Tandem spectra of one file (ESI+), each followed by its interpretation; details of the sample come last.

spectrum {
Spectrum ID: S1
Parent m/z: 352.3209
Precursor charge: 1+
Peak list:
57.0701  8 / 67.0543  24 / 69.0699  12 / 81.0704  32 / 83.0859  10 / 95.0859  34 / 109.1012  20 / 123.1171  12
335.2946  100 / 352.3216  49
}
Tentatively the lipid FA 22:3 (C22H38O2, [M+NH4]+). Retention 19.9 min. Energy setting: 30.
Assigned peaks: 57.0701: C4H9+; 67.0543: C5H7+; 69.0699: C5H9+; 81.0704: C6H9+; 83.0859: C6H11+; 95.0859: C7H11+; 109.1012: C8H13+; 123.1171: C9H15+; 335.2946: C22H39O2+ (NH3 lost); 352.3216: C22H42NO2+ precursor

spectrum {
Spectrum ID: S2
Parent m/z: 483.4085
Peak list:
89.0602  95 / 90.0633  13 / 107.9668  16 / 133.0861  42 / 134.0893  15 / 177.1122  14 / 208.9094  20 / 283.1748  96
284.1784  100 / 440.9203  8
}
Likely formula C25H52O7 ([M+NH4]+, ion C25H56NO7+). Likely class: Organooxygen compounds. What was isolated is the M+1 isotope of that ion. Retention 19.9 min. Energy setting: 30.

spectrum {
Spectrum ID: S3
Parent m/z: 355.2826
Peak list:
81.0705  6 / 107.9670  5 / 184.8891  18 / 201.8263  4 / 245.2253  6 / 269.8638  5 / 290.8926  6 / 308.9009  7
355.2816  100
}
The ion is C19H40NaO4+. Another ion of the same compound would help confirm this. Retention 20.0 min. Energy setting: 30.

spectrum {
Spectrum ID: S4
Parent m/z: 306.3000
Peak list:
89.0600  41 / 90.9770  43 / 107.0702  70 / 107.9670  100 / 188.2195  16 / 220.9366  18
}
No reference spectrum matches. No formula scored well. Low-mass fragments fit 107.0702 C4H11O3+, 89.0600 C4H9O2+. Commonly read as 89.0600 (polyethylene glycol unit), though other structures fit. Retention 20.0 min. Energy setting: 30.

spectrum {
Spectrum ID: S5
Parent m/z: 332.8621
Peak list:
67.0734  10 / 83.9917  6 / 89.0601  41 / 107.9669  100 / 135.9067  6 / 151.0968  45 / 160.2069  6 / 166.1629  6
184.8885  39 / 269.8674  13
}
Reads as inorganic or metal-containing ion. Retention 20.0 min. Energy setting: 30.

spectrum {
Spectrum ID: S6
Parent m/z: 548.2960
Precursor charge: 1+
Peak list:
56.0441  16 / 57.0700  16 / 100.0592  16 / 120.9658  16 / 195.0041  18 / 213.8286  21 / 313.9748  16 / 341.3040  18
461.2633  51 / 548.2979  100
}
Tentatively the lipid LPS 18:0 (C24H48NO9P, [M+Na]+). Retention 20.1 min. Energy setting: 30.

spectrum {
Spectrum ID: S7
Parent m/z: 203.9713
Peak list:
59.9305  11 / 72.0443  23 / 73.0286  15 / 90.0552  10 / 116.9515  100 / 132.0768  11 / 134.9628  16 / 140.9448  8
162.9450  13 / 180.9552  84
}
Reads as inorganic or metal-containing ion. Retention 20.1 min. Energy setting: 30.

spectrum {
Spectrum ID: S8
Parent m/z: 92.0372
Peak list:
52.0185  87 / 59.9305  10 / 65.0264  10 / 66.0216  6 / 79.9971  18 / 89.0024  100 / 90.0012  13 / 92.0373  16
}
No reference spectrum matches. No formula scored well. Neutral losses: HCN to 65.0264. Low-mass fragments fit 52.0185 C3H2N+. Retention 20.2 min. Energy setting: 30.

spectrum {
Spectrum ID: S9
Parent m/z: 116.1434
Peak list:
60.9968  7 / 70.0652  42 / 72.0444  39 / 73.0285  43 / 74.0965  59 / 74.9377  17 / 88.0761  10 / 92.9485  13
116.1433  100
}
Ion formula probably C7H18N+. The spectrum may be mixed. Retention 20.2 min. Energy setting: 30.

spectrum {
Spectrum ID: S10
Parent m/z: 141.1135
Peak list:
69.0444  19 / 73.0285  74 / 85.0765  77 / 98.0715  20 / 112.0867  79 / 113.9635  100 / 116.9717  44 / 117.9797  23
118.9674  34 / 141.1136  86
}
The ion is C6H13N4+. The spectrum may be mixed. Retention 20.3 min. Energy setting: 30.

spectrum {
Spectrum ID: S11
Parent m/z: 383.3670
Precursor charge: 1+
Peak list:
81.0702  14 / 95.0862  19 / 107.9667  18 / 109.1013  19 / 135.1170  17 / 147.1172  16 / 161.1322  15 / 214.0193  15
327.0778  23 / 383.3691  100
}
Ion formula probably C28H47+. Retention 20.5 min. Energy setting: 30.
Assigned peaks: 81.0702: C6H9+; 95.0862: C7H11+; 109.1013: C8H13+; 135.1170: C10H15+; 147.1172: C11H15+; 161.1322: C12H17+; 383.3691: C28H47+ precursor

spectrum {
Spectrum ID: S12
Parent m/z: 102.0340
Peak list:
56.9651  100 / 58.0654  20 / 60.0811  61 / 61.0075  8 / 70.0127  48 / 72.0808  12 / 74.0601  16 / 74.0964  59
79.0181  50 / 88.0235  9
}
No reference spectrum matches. No formula scored well. The spectrum may be mixed. Retention 20.5 min. Energy setting: 30.

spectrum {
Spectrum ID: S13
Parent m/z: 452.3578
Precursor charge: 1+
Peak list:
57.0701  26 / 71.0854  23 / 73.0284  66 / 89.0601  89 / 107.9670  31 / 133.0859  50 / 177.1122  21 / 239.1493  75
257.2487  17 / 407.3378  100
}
Likely formula C23H46O7 ([M+NH4]+, ion C23H50NO7+). Likely class: Carboxylic acids and derivatives. Retention 20.6 min. Energy setting: 30.
Assigned peaks: 57.0701: C4H9+; 71.0854: C5H11+; 73.0284: C3H5O2+; 89.0601: C4H9O2+; 133.0859: C6H13O3+; 177.1122: C8H17O4+; 239.1493: C10H23O6+; 257.2487: C16H33O2+; 407.3378: C22H47O6+ (CH3NO lost)
Ranked candidates for C23H46O7 [M+NH4]+: CCCCCCCCCCCCOCCOCCOCCOCCOCCOC=O (in silico) 0.09; C=CCCCCCCCCCOCCOCCOCCOCCOCCOCCO 0.07; not listed 0.84

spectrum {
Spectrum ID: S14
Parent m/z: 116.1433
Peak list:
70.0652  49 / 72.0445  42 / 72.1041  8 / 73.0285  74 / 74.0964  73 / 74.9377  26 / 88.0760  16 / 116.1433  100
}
Ion formula probably C7H18N+. The spectrum may be mixed. Retention 20.7 min. Energy setting: 30.

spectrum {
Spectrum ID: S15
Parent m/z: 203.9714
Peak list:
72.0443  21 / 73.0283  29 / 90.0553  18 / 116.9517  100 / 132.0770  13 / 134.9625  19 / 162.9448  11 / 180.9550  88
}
Reads as inorganic or metal-containing ion. Retention 20.7 min. Energy setting: 30.

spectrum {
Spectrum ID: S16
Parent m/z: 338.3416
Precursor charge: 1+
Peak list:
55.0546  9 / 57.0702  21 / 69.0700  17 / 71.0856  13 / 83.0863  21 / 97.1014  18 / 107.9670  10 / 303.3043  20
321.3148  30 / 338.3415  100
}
Tentatively the lipid FA 22:1 amide (C22H43NO, [M+H]+). Retention 20.7 min. Energy setting: 30.
Assigned peaks: 55.0546: C4H7+; 57.0702: C4H9+; 69.0700: C5H9+; 71.0856: C5H11+; 83.0863: C6H11+; 97.1014: C7H13+; 303.3043: C22H39+ (H2O + NH3 lost); 321.3148: C22H41O+ (NH3 lost); 338.3415: C22H44NO+ precursor

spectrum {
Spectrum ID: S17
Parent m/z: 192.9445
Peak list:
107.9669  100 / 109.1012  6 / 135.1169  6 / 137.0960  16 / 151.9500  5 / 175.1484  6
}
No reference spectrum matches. No formula scored well. Retention 20.8 min. Energy setting: 30.

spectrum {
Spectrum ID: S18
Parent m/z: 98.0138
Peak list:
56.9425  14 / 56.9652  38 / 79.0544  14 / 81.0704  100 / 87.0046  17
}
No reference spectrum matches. No formula scored well. The spectrum may be mixed. Retention 21.0 min. Energy setting: 30.

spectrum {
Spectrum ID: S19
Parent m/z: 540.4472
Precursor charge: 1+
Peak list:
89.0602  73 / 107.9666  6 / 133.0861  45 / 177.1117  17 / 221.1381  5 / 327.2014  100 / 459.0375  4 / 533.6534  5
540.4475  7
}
Tentatively CCCCCCCCCCCCCCOCCOCCOCCOCCOCCOCCOCCO or a related isomer (C28H58O8, [M+NH4]+). Likely class: Organooxygen compounds. Retention 21.1 min. Energy setting: 30.
Assigned peaks: 327.2014: C14H31O8+; 540.4475: C28H62NO8+ precursor
Ranked candidates for C28H58O8 [M+NH4]+: CCCCCCCCCCCCCCOCCOCCOCCOCCOCCOCCOCCO 0.60; not listed 0.40

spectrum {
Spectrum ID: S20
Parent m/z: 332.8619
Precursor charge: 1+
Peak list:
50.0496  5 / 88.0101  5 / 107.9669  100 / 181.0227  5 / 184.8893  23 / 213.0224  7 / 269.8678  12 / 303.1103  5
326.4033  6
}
Reads as inorganic or metal-containing ion. Retention 21.1 min. Energy setting: 30.

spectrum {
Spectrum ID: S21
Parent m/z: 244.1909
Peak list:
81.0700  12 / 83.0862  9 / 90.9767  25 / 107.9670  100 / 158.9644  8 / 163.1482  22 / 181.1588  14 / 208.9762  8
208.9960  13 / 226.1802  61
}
Likely formula C13H25NO3 ([M+H]+, ion C13H26NO3+). Much of the strong signal is not assigned to this ion. Retention 21.1 min. Energy setting: 30.

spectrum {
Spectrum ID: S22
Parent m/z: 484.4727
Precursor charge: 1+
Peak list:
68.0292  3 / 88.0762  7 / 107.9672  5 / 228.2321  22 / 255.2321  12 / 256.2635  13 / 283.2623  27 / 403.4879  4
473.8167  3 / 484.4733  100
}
Ion formula probably C30H62NO3+. Retention 21.1 min. Energy setting: 30.
Assigned peaks: 88.0762: C4H10NO+; 228.2321: C14H30NO+; 255.2321: C16H31O2+; 256.2635: C16H34NO+; 484.4733: C30H62NO3+ precursor

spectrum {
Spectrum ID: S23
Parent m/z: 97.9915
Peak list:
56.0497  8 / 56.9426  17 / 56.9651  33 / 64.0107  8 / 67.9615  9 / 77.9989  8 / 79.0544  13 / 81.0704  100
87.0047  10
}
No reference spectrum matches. No formula scored well. The spectrum may be mixed. Retention 21.2 min. Energy setting: 30.

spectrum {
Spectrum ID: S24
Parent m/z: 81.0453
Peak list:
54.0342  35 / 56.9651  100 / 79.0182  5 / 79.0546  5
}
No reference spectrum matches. No formula scored well. Neutral losses: HCN to 54.0342. Low-mass fragments fit 54.0342 C3H4N+. The spectrum may be mixed. Retention 21.3 min. Energy setting: 30.

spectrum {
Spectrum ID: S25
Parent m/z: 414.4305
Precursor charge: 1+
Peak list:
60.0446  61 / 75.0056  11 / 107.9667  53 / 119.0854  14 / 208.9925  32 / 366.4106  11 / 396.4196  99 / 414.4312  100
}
Ion formula probably C26H56NO2+. Retention 21.3 min. Energy setting: 30.
Assigned peaks: 60.0446: C2H6NO+; 366.4106: C25H52N+ (CH4O2 lost); 396.4196: C26H54NO+ (H2O lost); 414.4312: C26H56NO2+ precursor
Ranked candidates for C26H55NO2 [M+H]+: 2-(didodecylamino)ethane-1,1-diol, CCCCCCCCCCCCN(CCCCCCCCCCCC)CC(O)O 0.13; 22-(4-hydroxybutylamino)docosan-1-ol, OCCCCCCCCCCCCCCCCCCCCCCNCCCCO 0.03; not listed 0.84

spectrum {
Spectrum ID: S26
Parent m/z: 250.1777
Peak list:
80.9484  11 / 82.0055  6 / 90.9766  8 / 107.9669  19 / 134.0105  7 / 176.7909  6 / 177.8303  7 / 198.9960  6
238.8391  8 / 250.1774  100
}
The ion is C13H25NNaO2+. Another ion of the same compound would help confirm this. Retention 21.3 min. Energy setting: 30.

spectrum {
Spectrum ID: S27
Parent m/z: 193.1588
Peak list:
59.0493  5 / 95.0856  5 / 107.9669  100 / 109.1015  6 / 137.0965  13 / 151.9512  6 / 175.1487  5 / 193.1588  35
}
Likely formula C13H20O ([M+H]+, ion C13H21O+). Much of the strong signal is not assigned to this ion. The spectrum may be mixed. Retention 21.3 min. Energy setting: 30.

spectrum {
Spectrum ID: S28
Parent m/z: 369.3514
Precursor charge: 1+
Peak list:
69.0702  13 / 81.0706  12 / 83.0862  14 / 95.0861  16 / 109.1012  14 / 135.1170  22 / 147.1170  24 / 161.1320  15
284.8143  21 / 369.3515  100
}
Tentatively 5-beta-cholestan-3-beta,6-beta-diol, CC(C)CCCC(C)C1CCC2C3CC(O)C4CC(O)CCC4(C)C3CCC12C or a related isomer (C27H48O2, [M+H-2H2O]+). Retention 21.3 min. Energy setting: 30.
Assigned peaks: 69.0702: C5H9+; 81.0706: C6H9+; 83.0862: C6H11+; 95.0861: C7H11+; 109.1012: C8H13+; 135.1170: C10H15+; 147.1170: C11H15+; 161.1320: C12H17+; 369.3515: C27H45+ precursor

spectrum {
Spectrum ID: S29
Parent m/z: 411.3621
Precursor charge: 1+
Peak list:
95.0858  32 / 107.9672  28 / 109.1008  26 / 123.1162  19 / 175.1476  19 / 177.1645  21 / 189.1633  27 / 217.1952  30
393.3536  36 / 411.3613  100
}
The ion is C29H47O+. Retention 21.4 min. Energy setting: 30.
Assigned peaks: 95.0858: C7H11+; 109.1008: C8H13+; 123.1162: C9H15+; 175.1476: C13H19+; 177.1645: C13H21+; 189.1633: C14H21+; 217.1952: C16H25+; 411.3613: C29H47O+ precursor

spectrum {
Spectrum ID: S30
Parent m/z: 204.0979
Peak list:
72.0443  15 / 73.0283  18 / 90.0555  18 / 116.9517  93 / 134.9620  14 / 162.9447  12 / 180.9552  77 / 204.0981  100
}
Ion formula probably C7H14N3O4+. The call may need more than this one scan. Much of the strong signal is not assigned to this ion. Retention 21.5 min. Energy setting: 30.

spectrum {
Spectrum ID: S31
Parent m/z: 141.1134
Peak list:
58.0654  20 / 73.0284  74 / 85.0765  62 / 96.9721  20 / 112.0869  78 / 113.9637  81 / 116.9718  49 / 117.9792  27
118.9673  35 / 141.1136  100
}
The ion is C6H13N4+. The spectrum may be mixed. Retention 21.6 min. Energy setting: 30.

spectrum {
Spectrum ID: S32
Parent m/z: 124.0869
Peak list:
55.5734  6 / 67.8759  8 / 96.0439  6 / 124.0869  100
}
The ion is C6H10N3+. Another ion of the same compound would help confirm this. Retention 21.8 min. Energy setting: 30.

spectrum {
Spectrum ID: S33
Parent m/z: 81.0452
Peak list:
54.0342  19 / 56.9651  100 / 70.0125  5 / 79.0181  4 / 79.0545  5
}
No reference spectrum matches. No formula scored well. Low-mass fragments fit 54.0342 C3H4N+. The spectrum may be mixed. Retention 21.8 min. Energy setting: 30.

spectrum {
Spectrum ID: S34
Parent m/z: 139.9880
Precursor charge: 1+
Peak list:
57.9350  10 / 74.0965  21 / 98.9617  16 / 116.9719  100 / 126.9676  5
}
Reads as inorganic or metal-containing ion. This scan alone may not settle the call. Retention 22.0 min. Energy setting: 30.

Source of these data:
Acquired on: Thermo Q Exactive Orbitrap
Run type: pooled QC
Run details: chromatography: Reversed phase; Thermo Hypersil GOLD aQ (100 x 2.1mm,1.9um); material: Feces
Title: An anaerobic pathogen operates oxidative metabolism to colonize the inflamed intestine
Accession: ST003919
